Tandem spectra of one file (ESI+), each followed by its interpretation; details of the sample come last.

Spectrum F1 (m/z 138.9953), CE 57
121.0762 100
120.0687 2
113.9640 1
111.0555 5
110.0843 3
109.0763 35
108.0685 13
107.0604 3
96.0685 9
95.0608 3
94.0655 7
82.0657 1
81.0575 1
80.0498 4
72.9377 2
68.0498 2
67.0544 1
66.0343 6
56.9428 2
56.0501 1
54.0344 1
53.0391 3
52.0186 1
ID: Formula: undetermined. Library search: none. The spectrum may be mixed. tR 33 s.

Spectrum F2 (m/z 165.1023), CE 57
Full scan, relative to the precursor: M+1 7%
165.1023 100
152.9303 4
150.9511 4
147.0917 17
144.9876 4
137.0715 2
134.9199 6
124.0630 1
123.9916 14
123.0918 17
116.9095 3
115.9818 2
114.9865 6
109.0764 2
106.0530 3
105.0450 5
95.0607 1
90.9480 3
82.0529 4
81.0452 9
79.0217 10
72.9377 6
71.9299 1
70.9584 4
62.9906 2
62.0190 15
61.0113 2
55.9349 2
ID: Best ion formula, uncertain: C9H13N2O+. tR 34 s.

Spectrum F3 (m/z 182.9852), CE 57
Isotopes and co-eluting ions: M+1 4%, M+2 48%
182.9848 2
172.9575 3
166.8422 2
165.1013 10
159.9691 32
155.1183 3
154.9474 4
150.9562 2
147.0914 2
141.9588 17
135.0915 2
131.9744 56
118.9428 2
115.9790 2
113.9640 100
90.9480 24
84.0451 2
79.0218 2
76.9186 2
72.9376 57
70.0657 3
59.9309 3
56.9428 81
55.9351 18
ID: Reads as inorganic or metal-containing ion. Estimated probability 0.80. tR 33 s.

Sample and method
Mass spectrometer: Thermo Q Exactive HF hybrid Orbitrap
Preparation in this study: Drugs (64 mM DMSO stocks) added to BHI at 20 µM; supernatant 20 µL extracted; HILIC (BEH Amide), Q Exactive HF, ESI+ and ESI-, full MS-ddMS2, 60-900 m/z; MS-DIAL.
Run details: medium: Brain Heart Infusion; material: bacterial growth medium; run type: medium control; dose: 20 µM; factor: Flumazenil
Data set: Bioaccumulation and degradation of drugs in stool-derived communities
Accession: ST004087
